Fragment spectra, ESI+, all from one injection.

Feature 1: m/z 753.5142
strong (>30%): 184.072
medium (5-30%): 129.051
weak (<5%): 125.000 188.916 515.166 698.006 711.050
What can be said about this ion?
Best ion formula, uncertain: C41H74N2O8P+. It comes off at 5.9 min.

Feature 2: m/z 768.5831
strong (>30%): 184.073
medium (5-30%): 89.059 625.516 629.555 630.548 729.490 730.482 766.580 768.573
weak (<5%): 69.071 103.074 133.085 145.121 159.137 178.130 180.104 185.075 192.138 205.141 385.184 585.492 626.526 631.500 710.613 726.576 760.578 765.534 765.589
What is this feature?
Best ion formula, uncertain: C44H83NO7P+. It comes off at 9.1 min.

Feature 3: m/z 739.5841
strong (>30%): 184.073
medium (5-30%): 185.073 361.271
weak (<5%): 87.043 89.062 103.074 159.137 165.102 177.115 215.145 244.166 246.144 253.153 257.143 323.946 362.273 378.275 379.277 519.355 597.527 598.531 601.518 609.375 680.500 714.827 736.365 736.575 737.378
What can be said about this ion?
Tentatively the lipid SM 37:4;O2 (C42H79N2O6P, [M+H]+). It comes off at 9.4 min.

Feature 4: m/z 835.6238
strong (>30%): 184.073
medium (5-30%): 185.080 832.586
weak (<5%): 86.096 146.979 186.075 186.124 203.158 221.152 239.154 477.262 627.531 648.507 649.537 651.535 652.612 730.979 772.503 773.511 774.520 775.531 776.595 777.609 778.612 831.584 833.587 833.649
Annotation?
Likely formula C48H84NO7P ([M+NH4]+, ion C48H88N2O7P+). It comes off at 10.2 min.

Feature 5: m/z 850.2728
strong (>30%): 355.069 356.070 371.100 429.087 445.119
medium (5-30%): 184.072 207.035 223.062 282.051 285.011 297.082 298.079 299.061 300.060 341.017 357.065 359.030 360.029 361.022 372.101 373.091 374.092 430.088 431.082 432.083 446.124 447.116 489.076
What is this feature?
Likely siloxane background ion. It comes off at 10.4 min.

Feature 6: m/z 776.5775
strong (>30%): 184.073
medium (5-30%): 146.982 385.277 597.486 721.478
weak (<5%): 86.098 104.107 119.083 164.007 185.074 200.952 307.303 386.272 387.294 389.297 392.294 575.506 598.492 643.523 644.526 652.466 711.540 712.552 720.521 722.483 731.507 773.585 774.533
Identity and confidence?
Best ion formula, uncertain: C42H83NO9P+. It comes off at 12.1 min.

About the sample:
Organism: Homo sapiens
MS platform: maXis
Preparation in this study: Stool extracted overnight at 4 C in 70% methanol with sulfamethoxazole standard, diluted 1:4; Kinetex C18 UPLC, Bruker maxis qTOF, positive mode, data-dependent MS2.
Material: blood serum
Clinical group: inflammatory bowel disease
Data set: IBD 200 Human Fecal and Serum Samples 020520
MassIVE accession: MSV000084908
